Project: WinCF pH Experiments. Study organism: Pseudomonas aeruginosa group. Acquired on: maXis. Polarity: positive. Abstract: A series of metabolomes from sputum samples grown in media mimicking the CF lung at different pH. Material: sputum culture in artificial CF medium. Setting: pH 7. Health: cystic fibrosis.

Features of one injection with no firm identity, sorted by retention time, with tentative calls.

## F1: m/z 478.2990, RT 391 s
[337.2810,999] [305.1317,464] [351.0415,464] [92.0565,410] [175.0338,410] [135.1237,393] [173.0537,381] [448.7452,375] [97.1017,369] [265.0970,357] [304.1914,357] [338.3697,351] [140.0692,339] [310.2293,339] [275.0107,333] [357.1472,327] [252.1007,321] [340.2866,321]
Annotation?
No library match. No confident formula. Losses from the precursor: C2H8NO4P to 337.2810. Low-mass fragments fit 97.1017 C7H13+.

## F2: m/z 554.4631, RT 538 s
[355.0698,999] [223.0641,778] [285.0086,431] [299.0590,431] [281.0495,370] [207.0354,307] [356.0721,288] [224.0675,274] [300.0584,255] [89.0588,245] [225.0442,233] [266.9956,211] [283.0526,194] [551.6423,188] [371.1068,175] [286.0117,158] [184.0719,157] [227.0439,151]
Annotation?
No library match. No confident formula. Low-mass fragments fit 89.0588 C4H9O2+. Often a marker: 89.0588 (polyethylene glycol unit); isomers are possible.

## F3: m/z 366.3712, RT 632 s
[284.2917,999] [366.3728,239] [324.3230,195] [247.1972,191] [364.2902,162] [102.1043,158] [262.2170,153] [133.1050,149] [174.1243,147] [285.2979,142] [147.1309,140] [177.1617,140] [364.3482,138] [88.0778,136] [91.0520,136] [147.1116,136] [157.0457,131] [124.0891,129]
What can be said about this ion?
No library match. No confident formula. Losses from the precursor: C3H6 to 324.3230. Low-mass fragments fit 147.1116 C6H15N2O2+.

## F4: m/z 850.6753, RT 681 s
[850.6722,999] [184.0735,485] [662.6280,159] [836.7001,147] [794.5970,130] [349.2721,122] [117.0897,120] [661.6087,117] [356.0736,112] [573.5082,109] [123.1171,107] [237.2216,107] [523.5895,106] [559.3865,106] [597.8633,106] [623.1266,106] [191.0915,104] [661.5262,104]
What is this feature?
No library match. No confident formula. Low-mass fragments fit 123.1171 C9H15+.

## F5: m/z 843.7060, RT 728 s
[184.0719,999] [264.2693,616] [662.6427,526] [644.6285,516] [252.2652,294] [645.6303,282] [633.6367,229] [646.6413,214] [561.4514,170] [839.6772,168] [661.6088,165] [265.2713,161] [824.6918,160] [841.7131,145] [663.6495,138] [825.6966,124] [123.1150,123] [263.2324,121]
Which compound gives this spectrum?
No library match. No confident formula. Losses from the precursor: H2O to 825.6966.

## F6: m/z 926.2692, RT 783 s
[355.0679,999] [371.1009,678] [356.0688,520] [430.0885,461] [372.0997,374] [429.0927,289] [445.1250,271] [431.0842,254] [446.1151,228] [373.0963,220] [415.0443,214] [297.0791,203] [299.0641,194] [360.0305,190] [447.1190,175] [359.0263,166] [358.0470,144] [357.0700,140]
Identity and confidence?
Reads as siloxane background ion.

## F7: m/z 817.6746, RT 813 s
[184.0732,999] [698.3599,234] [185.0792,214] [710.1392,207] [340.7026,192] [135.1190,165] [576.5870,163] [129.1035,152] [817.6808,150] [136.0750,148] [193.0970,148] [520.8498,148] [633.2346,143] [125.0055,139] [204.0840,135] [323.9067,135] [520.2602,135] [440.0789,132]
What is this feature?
Best ion formula, uncertain: C46H94N2O7P+. A better scan would help confirm this. Some main peaks are unassigned, so the spectrum may be mixed.
